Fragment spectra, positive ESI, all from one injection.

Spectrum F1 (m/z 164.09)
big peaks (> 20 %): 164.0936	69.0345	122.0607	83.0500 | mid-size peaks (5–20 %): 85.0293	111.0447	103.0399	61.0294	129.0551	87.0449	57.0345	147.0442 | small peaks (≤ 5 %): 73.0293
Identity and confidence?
Unassigned. Observed at 151 s.

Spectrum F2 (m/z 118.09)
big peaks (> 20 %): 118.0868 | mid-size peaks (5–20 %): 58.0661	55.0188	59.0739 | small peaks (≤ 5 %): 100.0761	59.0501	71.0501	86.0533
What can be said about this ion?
No confident match or formula. Observed at 192 s.

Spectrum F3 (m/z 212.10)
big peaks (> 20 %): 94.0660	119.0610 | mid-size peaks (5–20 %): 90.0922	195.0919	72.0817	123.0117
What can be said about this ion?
Fragments with one fitting formula: 90.0922 C4H12NO+, 72.0817 C4H10N+. Observed at 384 s.

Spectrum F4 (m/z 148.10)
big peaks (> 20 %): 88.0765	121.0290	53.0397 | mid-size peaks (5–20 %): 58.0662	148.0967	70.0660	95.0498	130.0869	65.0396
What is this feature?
Not annotated. Observed at 177 s.

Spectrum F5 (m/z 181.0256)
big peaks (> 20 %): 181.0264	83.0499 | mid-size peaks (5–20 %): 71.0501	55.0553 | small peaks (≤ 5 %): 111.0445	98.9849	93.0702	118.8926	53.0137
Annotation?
Fragments with one fitting formula: 71.0501 C4H7O+, 55.0553 C4H7+, 53.0137 C2HN2+. Observed at 122 s.

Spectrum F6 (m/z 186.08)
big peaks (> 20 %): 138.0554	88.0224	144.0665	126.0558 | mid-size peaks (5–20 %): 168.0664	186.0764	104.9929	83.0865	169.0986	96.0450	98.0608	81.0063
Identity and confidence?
Fragments with one fitting formula: 83.0865 C6H11+. Observed at 452 s.

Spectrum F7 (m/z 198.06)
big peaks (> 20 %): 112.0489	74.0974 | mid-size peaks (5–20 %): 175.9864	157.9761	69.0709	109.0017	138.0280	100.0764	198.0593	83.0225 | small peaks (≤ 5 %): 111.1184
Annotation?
Fragments with one fitting formula: 69.0709 C5H9+. Observed at 492 s.

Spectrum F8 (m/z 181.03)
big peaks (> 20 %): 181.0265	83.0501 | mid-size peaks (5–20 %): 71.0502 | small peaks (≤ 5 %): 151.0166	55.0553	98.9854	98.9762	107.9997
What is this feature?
Unassigned. Observed at 102 s.

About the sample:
Organism or sample type: Nocardioides_sp
Mass spectrometer: Q Exactive
Preparation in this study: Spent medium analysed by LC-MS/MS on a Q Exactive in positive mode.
Strain: URHA0020
Material: spent medium
Method: Q Exactive, positive mode, LC-MS/MS
Treatment: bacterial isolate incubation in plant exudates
Project: Avena isolates exudates uptake
Repository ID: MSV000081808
